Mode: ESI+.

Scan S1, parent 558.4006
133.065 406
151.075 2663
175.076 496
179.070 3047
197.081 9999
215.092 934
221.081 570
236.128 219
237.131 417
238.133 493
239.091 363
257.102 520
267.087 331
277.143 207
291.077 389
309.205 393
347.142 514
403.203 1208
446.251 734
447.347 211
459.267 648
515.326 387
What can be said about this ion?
Best ion formula, uncertain: C30H56NO8+. Retention time: 351 s.
Peak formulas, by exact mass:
  133.065 = C9H9O+
  151.075 = C9H11O2+
  175.076 = C11H11O2+
  179.070 = C10H11O3+
  197.081 = C10H13O4+
  215.092 = C10H15O5+
  221.081 = C12H13O4+
  257.102 = C12H17O6+

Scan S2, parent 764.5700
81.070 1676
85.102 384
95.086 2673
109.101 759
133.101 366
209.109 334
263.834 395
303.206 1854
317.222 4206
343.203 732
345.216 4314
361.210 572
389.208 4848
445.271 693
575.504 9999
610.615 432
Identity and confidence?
Small ions: 109.101 C8H13+, 95.086 C7H11+, 81.070 C6H9+. Retention time: 366 s.

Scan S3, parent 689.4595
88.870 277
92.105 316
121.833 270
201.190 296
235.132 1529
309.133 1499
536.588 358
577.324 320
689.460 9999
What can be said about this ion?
Candidate ion formulas, none certain: C33H70O12P+, score 0.16. Retention time: 372 s.

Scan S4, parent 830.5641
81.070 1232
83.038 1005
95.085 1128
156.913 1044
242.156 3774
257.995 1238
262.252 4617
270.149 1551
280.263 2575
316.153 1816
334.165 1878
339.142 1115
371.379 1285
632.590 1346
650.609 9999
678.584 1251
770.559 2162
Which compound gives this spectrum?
Small ions: 95.085 C7H11+, 81.070 C6H9+. Retention time: 390 s.

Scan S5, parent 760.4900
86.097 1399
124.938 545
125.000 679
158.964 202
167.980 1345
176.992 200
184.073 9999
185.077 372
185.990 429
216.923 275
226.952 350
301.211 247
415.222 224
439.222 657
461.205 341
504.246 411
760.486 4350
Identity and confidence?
Best ion formula, uncertain: C41H72NNaO8P+. Class: Glycerophospholipids. This scan alone may not settle the call. Retention time: 462 s.
Peak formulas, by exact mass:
  86.097 = C5H12N+
  439.222 = C21H37NaO6P+
  760.486 = C41H72NNaO8P+ precursor

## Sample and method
Mass spectrometer: Q-Exactive
Run type: blank
Data set: Corn Time Laps II
MassIVE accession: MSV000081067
